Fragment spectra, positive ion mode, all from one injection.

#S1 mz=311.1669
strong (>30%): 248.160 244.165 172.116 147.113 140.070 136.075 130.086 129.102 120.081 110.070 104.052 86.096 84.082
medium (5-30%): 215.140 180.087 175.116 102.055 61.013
Low-mass fragments fit 140.070 C7H10NO2+, 130.086 C6H12NO2+, 110.070 C5H8N3+, 102.055 C4H8NO2+, 86.096 C5H12N+. Commonly read as 110.070 (histidine immonium), 86.096 (leucine or isoleucine immonium), though other structures fit. It comes off at 45 s.

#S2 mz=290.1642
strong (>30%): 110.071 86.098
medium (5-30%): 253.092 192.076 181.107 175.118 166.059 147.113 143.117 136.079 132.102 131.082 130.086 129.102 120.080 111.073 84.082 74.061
Low-mass fragments fit 143.117 C7H15N2O+, 132.102 C6H14NO2+, 130.086 C6H12NO2+. It comes off at 60 s.

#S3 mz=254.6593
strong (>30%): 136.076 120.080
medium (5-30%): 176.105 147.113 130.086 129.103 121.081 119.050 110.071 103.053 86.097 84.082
Not annotated. It comes off at 111 s.

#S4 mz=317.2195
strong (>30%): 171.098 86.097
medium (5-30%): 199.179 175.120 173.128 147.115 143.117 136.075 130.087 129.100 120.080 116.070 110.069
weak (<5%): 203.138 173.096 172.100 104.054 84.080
Low-mass fragments fit 143.117 C7H15N2O+, 116.070 C5H10NO2+, 86.097 C5H12N+. Commonly read as 86.097 (leucine or isoleucine immonium), though other structures fit. It comes off at 122 s.

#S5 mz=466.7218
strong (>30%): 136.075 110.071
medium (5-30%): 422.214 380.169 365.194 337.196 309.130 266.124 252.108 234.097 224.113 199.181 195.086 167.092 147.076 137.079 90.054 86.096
Low-mass fragments fit 136.075 C8H10NO+, 90.054 C3H8NO2+, 86.096 C5H12N+. Commonly read as 136.075 (tyrosine immonium), 86.096 (leucine or isoleucine immonium), though other structures fit. It comes off at 135 s.

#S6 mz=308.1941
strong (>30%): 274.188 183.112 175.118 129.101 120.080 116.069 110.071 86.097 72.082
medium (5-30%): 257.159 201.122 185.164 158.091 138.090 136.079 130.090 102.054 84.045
Low-mass fragments fit 158.091 C6H12N3O2+, 116.069 C5H10NO2+, 102.054 C4H8NO2+, 86.097 C5H12N+. Commonly read as 86.097 (leucine or isoleucine immonium), though other structures fit. It comes off at 139 s.

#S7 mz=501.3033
strong (>30%): 313.185 [C14H25N4O4+] 299.170 [C13H23N4O4+] 185.128 [C9H17N2O2+] 172.107 [C7H14N3O2+] 157.133 [C8H17N2O+] 155.082 101.071 [C4H9N2O+] 86.097 [C5H12N+]
medium (5-30%): 200.104 187.143 [C9H19N2O2+] 183.076 [C8H11N2O3+] 182.092 [C8H12N3O2+] 154.097 [C7H12N3O+] 143.118 [C7H15N2O+] 136.074 [C8H10NO+] 120.082 118.086 [C5H12NO2+] 110.071 [C5H8N3+]
Likely formula C22H40N6O7 ([M+H]+, ion C22H41N6O7+). It comes off at 154 s.
Structure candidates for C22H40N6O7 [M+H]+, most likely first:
- CCC(C)C(NC(=O)C(C)N)C(=O)NC(CCC(N)=O)C(=O)NC(C)C(=O)NC(C(=O)O)C(C)C: 0.16
- CC(C)CC(NC(=O)C(C)N)C(=O)NC(CCC(N)=O)C(=O)NC(C)C(=O)NC(C(=O)O)C(C)C (in silico): 0.06
- none of these: 0.78

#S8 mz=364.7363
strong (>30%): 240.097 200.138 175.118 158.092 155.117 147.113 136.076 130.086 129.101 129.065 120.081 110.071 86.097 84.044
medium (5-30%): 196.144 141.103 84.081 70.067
Low-mass fragments fit 155.117 C8H15N2O+, 130.086 C6H12NO2+, 129.065 C5H9N2O2+, 86.097 C5H12N+, 84.081 C5H10N+, 84.044 C4H6NO+. Commonly read as 86.097 (leucine or isoleucine immonium), 84.081 (lysine or pipecolate immonium), 84.044 (glutamate or glutamine fragment), though other structures fit. It comes off at 155 s.

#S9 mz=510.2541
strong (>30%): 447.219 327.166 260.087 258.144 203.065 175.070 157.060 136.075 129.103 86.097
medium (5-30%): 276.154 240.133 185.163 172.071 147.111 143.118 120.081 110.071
Low-mass fragments fit 157.060 C6H9N2O3+, 143.118 C7H15N2O+, 86.097 C5H12N+. Commonly read as 86.097 (leucine or isoleucine immonium), though other structures fit. It comes off at 160 s.

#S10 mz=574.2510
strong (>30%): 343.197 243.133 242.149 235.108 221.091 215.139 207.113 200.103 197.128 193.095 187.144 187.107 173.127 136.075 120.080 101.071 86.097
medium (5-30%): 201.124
Low-mass fragments fit 136.075 C8H10NO+, 101.071 C4H9N2O+. Commonly read as 136.075 (tyrosine immonium), though other structures fit. It comes off at 179 s.

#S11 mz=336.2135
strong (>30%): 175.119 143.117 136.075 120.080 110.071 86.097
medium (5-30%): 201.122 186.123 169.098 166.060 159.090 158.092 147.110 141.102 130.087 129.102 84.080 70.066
Low-mass fragments fit 159.090 C10H11N2+, 143.117 C7H15N2O+, 141.102 C7H13N2O+, 136.075 C8H10NO+, 84.080 C5H10N+. Commonly read as 159.090 (tryptophan immonium), 136.075 (tyrosine immonium), 84.080 (lysine or pipecolate immonium), though other structures fit. It comes off at 182 s.

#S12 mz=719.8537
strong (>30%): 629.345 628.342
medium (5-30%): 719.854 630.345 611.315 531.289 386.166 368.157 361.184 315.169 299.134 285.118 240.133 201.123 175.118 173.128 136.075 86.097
Low-mass fragments fit 173.128 C8H17N2O2+, 136.075 C8H10NO+, 86.097 C5H12N+. Commonly read as 86.097 (leucine or isoleucine immonium), though other structures fit. It comes off at 194 s.

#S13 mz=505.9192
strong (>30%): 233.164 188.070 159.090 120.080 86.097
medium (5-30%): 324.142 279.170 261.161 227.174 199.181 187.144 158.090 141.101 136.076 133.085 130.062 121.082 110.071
Low-mass fragments fit 86.097 C5H12N+. Commonly read as 86.097 (leucine or isoleucine immonium), though other structures fit. It comes off at 258 s.

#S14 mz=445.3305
strong (>30%): 165.091 [C10H13O2+]
medium (5-30%): 428.323 428.282 427.322 395.296 321.252 187.149 185.126 171.115 166.092 149.096 [C10H13O+] 147.112 137.095 [C9H13O+] 135.113 133.064 [C9H9O+] 119.082 107.087 93.070 [C7H9+]
Ion formula probably C28H45O4+. It comes off at 324 s.
Structure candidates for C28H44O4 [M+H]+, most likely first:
- 1alpha,24,25-Trihydroxyvitamin D2, C=C1C(=CC=C2CCCC3(C)C2CCC3C(C)C=CC(C)(O)C(C)(C)O)CC(O)CC1O: 0.11
- C=C1C(=CC=C2CCCC3(C)C2CCC3C(C)C2CCC(C(C)(C)O)O2)CC(O)CC1O: 0.09
- none of these: 0.80

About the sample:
Species: Mus musculus
Mass spectrometer: impact
Method: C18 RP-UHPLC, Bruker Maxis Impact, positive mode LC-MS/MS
